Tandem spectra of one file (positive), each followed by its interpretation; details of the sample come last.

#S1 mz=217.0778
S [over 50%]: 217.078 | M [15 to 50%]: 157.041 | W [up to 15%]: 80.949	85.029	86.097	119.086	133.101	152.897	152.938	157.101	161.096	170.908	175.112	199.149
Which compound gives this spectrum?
Small ions: 157.101 C12H13+. Eluted at 2.6 min.

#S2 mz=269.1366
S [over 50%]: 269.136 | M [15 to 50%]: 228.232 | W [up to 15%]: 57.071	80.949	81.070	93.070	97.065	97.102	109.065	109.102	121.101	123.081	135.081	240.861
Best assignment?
Best ion formula, uncertain: C12H22NaO5+. The call may need more than this one scan. (p = 0.51). Eluted at 2.6 min.
Annotated peaks: 57.071 C4H9+; 81.070 C6H9+; 93.070 C7H9+; 97.065 C6H9O+; 97.102 C7H13+; 109.065 C7H9O+; 109.102 C8H13+; 121.101 C9H13+; 123.081 C8H11O+; 135.081 C9H11O+; 269.136 precursor

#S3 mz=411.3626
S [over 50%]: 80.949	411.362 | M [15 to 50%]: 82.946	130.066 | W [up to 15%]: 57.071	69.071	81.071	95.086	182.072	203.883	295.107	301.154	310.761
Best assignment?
Best ion formula, uncertain: C29H47O+. This ion alone may not settle the call. Much of the strong signal is not assigned to this ion. Eluted at 2.7 min.

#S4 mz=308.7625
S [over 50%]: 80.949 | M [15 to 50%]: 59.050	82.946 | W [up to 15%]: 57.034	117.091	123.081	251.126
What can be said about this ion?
Likely inorganic or metal-containing ion. (p = 0.80). Eluted at 2.8 min.

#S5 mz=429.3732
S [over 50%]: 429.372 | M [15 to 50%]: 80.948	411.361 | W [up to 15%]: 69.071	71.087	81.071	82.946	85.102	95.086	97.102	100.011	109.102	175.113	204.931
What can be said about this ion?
Ion C29H49O2+, likely [M+H]+ of C29H48O2; structure open. Eluted at 2.8 min.

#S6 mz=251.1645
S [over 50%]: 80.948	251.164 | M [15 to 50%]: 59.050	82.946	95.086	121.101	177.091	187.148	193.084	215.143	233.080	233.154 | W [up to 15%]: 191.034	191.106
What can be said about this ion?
Ion C15H23O3+, likely [M+H]+ of C15H22O3; structure open. Eluted at 2.9 min.

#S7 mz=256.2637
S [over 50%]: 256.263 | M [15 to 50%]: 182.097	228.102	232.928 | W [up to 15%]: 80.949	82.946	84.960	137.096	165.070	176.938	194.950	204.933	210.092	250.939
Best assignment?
Best ion formula, uncertain: C16H34NO+. The call may need more than this one scan. Much of the strong signal is not assigned to this ion. Eluted at 2.9 min.

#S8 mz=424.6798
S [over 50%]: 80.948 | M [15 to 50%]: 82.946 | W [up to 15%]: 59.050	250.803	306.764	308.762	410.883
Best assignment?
Likely inorganic or metal-containing ion. (p = 0.80). Eluted at 2.9 min.

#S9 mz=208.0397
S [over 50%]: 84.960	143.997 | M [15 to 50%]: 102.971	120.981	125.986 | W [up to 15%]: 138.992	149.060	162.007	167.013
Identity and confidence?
Probably not a sample metabolite as such: calcium adduct ion, CaC7H10N3O2+. (p = 0.80). Eluted at 2.9 min.

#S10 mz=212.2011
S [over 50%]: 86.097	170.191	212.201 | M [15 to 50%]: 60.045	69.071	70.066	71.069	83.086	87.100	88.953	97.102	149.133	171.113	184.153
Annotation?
Ion C13H26NO+, likely [M+H]+ of C13H25NO; structure open. (p = 0.79). Eluted at 3.0 min.
Candidates for C13H25NO [M+H]+, with the chance of each: N-undec-10-enylacetamide, C=CCCCCCCCCCNC(C)=O, p=0.43; other, p=0.57
Annotated peaks: 60.045 C2H6NO+; 69.071 C5H9+; 70.066 C4H8N+; 83.086 C6H11+; 86.097 C5H12N+; 97.102 C7H13+; 149.133 C11H17+; 170.191 C11H24N+; 212.201 precursor

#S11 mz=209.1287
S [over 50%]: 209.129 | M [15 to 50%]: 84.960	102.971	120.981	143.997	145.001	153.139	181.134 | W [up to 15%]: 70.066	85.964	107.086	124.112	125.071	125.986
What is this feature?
Best ion formula, uncertain: C11H17N2O2+. The call may need more than this one scan. Eluted at 3.0 min.

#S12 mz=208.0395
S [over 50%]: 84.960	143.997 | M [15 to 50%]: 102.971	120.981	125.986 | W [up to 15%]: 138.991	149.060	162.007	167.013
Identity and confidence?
Probably not a sample metabolite as such: calcium adduct ion, CaC7H10N3O2+. (p = 0.80). Eluted at 3.3 min.

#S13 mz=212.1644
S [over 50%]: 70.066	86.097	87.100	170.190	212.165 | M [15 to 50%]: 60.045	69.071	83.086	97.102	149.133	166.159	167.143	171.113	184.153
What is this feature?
Best ion formula, uncertain: C12H22NO2+. (p = 0.53). Eluted at 3.3 min.
Candidates for C12H21NO2 [M+H]+, with the chance of each: undecanoyl isocyanate, CCCCCCCCCCC(=O)N=C=O, p=0.32; azacyclotridecane-2,13-dione, O=C1CCCCCCCCCCC(=O)N1, p=0.03; other, p=0.65
Annotated peaks: 60.045 C2H6NO+; 69.071 C5H9+; 70.066 C4H8N+; 83.086 C6H11+; 86.097 C5H12N+; 97.102 C7H13+; 149.133 C11H17+; 166.159 C11H20N+; 167.143 C11H19O+; 212.165 precursor

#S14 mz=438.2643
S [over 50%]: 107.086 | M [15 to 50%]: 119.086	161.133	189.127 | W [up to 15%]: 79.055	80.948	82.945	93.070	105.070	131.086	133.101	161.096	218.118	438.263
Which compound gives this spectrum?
Best ion formula, uncertain: C27H36NO4+. (p = 0.67). Eluted at 3.3 min.
Annotated peaks: 79.055 C6H7+; 93.070 C7H9+; 105.070 C8H9+; 107.086 C8H11+; 119.086 C9H11+; 131.086 C10H11+; 133.101 C10H13+; 161.096 C11H13O+; 161.133 C12H17+; 189.127 C13H17O+; 218.118 C13H16NO2+; 438.263 precursor

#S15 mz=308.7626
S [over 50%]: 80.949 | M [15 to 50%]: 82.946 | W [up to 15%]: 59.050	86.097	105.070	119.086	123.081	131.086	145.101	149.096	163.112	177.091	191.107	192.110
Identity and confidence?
Likely inorganic or metal-containing ion. This scan alone may not settle the call. (p = 0.78). Eluted at 3.4 min.

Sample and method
Mass spectrometer: Q Exactive
Sample metadata: run type: standard; material: phenylalanine-conjugated bile acid standard
Title: ApoE KO additional experiments with bile acids
MassIVE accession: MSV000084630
